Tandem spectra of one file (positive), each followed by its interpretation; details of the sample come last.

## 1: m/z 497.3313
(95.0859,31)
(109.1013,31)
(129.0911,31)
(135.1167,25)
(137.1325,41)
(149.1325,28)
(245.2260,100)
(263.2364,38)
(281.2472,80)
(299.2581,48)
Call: Fragments with one fitting formula: 149.1325 C11H17+, 137.1325 C10H17+, 135.1167 C10H15+, 109.1013 C8H13+, 95.0859 C7H11+. Eluted at 255 s.

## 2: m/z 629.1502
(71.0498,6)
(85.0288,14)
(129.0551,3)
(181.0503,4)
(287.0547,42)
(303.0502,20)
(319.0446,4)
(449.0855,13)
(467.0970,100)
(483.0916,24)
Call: Losses from the precursor: C6H10O4 to 483.0916, C6H10O5 to 467.0970, C6H12O6 to 449.0855. Tentative formulas, best first: C30H29O15+ 0.86. Top candidate: [M+H]+ of C30H28O15. Under C30H29O15+: fragment formulas: 483.0916 C24H19O11+, 467.0970 C24H19O10+, 449.0855 C24H17O9+, 319.0446 C15H11O8+, 303.0502 C15H11O7+, 287.0547 C15H11O6+, 85.0288 C4H5O2+, 71.0498 C4H7O+. Eluted at 256 s.

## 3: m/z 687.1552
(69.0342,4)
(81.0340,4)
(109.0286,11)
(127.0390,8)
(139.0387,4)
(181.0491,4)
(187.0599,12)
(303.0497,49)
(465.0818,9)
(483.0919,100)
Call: Tentative formulas, best first: C32H31O17+ 0.89. Top candidate: [M+H]+ of C32H30O17. Under C32H31O17+: assigned ions: 483.0919 C24H19O11+, 465.0818 C24H17O10+, 303.0497 C15H11O7+, 187.0599 C8H11O5+, 127.0390 C6H7O3+, 109.0286 C6H5O2+, 81.0340 C5H5O+. Eluted at 259 s.

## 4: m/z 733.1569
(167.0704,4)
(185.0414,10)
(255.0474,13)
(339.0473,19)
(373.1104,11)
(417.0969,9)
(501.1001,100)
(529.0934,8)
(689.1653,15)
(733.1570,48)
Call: Ion formula probably C31H34NaO19+. Eluted at 284 s.
Possible structures for C31H34O19 [M+Na]+ (probability): COc1cc(O)c2c(=O)c(OC3OC(COC(=O)CC(=O)O)C(O)C(O)C3O)c(-c3ccc(OC4OC(CO)C(O)C(O)C4O)cc3)oc2c1 (0.08); COc1cc(-c2oc3cc(OC4OC(COC(=O)CC(=O)O)C(O)C(O)C4O)cc(O)c3c(=O)c2OC2OC(C)C(O)C(O)C2O)ccc1O (in silico) (0.03); none of these (0.89)
Peaks: 733.1570 = precursor; 529.0934 = C23H22NaO13+; 501.1001 = C22H22NaO12+; 373.1104 = C14H22NaO10+; 339.0473 = C16H12NaO7+; 255.0474 = C9H12NaO7+; 185.0414 = C6H10NaO5+; 167.0704 = C9H11O3+

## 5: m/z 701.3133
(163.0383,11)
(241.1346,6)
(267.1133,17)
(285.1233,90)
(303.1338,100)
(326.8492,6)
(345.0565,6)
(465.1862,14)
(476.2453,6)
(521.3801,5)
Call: Ion formula probably C32H54KO14+. Another ion of the same compound would help confirm this. Eluted at 299 s.

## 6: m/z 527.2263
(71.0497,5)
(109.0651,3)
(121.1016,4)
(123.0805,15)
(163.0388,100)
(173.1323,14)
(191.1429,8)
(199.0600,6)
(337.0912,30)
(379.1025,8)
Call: Fragments with one fitting formula: 173.1323 C13H17+. Tentative formulas, best first: C29H35O9+ 0.41. Eluted at 304 s.

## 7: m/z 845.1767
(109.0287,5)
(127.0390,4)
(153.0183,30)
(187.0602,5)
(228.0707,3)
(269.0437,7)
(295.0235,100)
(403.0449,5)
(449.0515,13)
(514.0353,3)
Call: Ion formula probably C38H37O22+. Eluted at 310 s.
Peaks: 449.0515 = C23H13O10+; 269.0437 = C15H9O5+; 187.0602 = C8H11O5+; 153.0183 = C7H5O4+; 109.0287 = C6H5O2+

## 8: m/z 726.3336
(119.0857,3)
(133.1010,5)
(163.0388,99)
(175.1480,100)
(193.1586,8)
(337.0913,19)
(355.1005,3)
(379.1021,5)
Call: Tentative formulas, best first: C35H52NO15+ 0.66. Top candidate: [M+NH4]+ of C35H48O15. Under C35H52NO15+: main product ions: 379.1021 C18H19O9+, 337.0913 C16H17O8+, 193.1586 C13H21O+, 175.1480 C13H19+, 163.0388 C9H7O3+, 133.1010 C10H13+. Eluted at 321 s.

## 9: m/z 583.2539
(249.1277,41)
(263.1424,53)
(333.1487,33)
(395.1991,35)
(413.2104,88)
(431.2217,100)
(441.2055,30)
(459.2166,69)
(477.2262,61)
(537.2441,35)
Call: Ion formula probably C32H39O10+. Eluted at 333 s.
Peaks: 477.2262 = C29H33O6+; 459.2166 = C29H31O5+; 441.2055 = C29H29O4+; 431.2217 = C28H31O4+; 413.2104 = C28H29O3+; 333.1487 = C22H21O3+; 263.1424 = C19H19O+; 249.1277 = C18H17O+

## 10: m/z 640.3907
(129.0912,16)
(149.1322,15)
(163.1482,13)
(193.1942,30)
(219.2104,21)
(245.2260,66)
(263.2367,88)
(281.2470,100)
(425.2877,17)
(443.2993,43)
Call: C30H58NO13+; most likely C30H54O13 as [M+NH4]+. No structure assigned. Eluted at 346 s.
Possible structures for C30H54O13 [M+NH4]+ (probability): 17-hydroxyoctadec-9-enoic acid 17-O-sophoroside, CC(CCCCCCC=CCCCCCCCC(=O)O)OC1OC(CO)C(O)C(O)C1OC1OC(CO)C(O)C(O)C1O (0.31); 18-hydroxyoctadec-9-enoic acid 18-O-sophoroside, O=C(O)CCCCCCCC=CCCCCCCCCOC1OC(CO)C(O)C(O)C1OC1OC(CO)C(O)C(O)C1O (0.10); CC(=CCCC(C)OC1OC(CO)C(O)C(O)C1O)CCC=C(C)CCC(OC1OC(CO)C(O)C(O)C1O)C(C)(C)O (0.10); CC(CCCCCCC=CCCCCCCCC(=O)OC1OC(CO)C(O)C(O)C1O)OC1OC(CO)C(O)C(O)C1O (0.07); none of these (0.42)
Peaks: 443.2993 = C24H43O7+; 281.2470 = C18H33O2+; 263.2367 = C18H31O+; 245.2260 = C18H29+; 219.2104 = C16H27+; 163.1482 = C12H19+; 149.1322 = C11H17+; 129.0912 = C7H13O2+

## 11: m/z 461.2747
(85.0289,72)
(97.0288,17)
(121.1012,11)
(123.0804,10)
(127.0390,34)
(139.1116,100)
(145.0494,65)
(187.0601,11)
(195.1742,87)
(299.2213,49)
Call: Ion formula probably C23H41O9+. Eluted at 366 s.
Peaks: 299.2213 = C17H31O4+; 195.1742 = C13H23O+; 187.0601 = C8H11O5+; 145.0494 = C6H9O4+; 139.1116 = C9H15O+; 127.0390 = C6H7O3+; 123.0804 = C8H11O+; 121.1012 = C9H13+; 97.0288 = C5H5O2+; 85.0289 = C4H5O2+

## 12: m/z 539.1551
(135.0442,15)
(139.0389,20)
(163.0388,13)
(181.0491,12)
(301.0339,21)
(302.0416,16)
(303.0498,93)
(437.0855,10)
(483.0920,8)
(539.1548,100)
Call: Tentative formulas, best first: C28H27O11+ 0.70. Top candidate: [M+H]+ of C28H26O11. Under C28H27O11+: main product ions: 483.0920 C24H19O11+, 437.0855 C23H17O9+, 303.0498 C15H11O7+, 301.0339 C15H9O7+, 181.0491 C9H9O4+, 163.0388 C9H7O3+, 139.0389 C7H7O3+, 135.0442 C8H7O2+. Eluted at 370 s.

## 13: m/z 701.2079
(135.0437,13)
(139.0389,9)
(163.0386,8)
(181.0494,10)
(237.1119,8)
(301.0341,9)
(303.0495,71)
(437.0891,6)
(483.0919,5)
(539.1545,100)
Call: Losses from the precursor: C6H10O5 to 539.1545. Tentative formulas, best first: C34H37O16+ 0.87. Top candidate: [M+H]+ of C34H36O16. Under C34H37O16+: fragments: 539.1545 C28H27O11+, 483.0919 C24H19O11+, 437.0891 C23H17O9+, 303.0495 C15H11O7+, 301.0341 C15H9O7+, 237.1119 C13H17O4+, 181.0494 C9H9O4+, 163.0386 C9H7O3+, 139.0389 C7H7O3+, 135.0437 C8H7O2+. Eluted at 370 s.

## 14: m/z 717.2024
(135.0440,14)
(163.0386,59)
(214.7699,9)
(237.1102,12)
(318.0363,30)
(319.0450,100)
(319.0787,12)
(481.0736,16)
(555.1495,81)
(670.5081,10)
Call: Losses from the precursor: C6H10O5 to 555.1495. Tentative formulas, best first: C32H38NaO17+ 0.09. Eluted at 371 s.

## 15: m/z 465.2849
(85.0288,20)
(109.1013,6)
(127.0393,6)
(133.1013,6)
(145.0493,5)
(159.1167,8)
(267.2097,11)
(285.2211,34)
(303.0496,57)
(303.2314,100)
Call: Ion formula probably C26H41O7+. Eluted at 376 s.
Peaks: 303.2314 = C20H31O2+; 285.2211 = C20H29O+; 159.1167 = C12H15+; 145.0493 = C6H9O4+; 133.1013 = C10H13+; 127.0393 = C6H7O3+; 109.1013 = C8H13+; 85.0288 = C4H5O2+

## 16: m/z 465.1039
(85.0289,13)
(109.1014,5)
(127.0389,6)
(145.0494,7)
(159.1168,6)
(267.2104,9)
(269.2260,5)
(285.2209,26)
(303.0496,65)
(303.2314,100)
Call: The ion is C21H21O12+. Some main peaks are unassigned, so the spectrum may be mixed. Eluted at 377 s.

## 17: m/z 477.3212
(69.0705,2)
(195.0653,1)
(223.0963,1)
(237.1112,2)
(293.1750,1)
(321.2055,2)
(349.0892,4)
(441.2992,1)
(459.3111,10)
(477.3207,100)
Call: Ion formula probably C28H45O6+. Eluted at 398 s.
Peaks: 477.3207 = precursor; 459.3111 = C28H43O5+ loss of H2O; 441.2992 = C28H41O4+ loss of 2 H2O; 321.2055 = C19H29O4+; 293.1750 = C17H25O4+; 223.0963 = C12H15O4+; 195.0653 = C10H11O4+; 69.0705 = C5H9+

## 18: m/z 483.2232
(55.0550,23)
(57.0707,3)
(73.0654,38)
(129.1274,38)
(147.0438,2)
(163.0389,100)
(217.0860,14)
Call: Ion formula probably C24H35O10+. Another ion of the same compound would help confirm this. Eluted at 415 s.
Peaks: 217.0860 = C13H13O3+; 163.0389 = C9H7O3+; 129.1274 = C8H17O+; 73.0654 = C4H9O+; 55.0550 = C4H7+

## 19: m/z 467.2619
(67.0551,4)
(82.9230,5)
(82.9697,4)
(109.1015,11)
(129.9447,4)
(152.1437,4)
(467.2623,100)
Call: Ion formula probably C23H40NaO8+. Another ion of the same compound would help confirm this. Eluted at 424 s.

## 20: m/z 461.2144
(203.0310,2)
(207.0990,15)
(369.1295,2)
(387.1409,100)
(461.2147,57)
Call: Tentative formulas, best first: C23H34NaO8+ 0.36. Eluted at 452 s.

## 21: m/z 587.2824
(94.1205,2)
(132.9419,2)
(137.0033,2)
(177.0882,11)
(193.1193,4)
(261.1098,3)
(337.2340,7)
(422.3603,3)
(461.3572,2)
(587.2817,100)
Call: Ion formula probably C30H44NaO10+. Eluted at 465 s.
Peaks: 587.2817 = precursor; 337.2340 = C18H34NaO4+; 261.1098 = C13H18NaO4+; 193.1193 = C10H18NaO2+; 177.0882 = C9H14NaO2+

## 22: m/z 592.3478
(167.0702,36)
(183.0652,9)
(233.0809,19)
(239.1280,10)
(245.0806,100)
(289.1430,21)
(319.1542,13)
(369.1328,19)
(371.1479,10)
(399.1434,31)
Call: Ion formula probably C32H50NO9+. Eluted at 469 s.
Peaks: 319.1542 = C18H23O5+; 289.1430 = C17H21O4+; 245.0806 = C14H13O4+; 239.1280 = C13H19O4+; 233.0809 = C13H13O4+; 183.0652 = C9H11O4+; 167.0702 = C9H11O3+

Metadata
Organism: Vaccinium angustifolium
Instrument: Orbitrap Fusion
Study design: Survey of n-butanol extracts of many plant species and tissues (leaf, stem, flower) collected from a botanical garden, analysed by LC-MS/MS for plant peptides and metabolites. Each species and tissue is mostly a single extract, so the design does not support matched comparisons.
Setting: botanical garden, adult live plants
Material: leaf
Study: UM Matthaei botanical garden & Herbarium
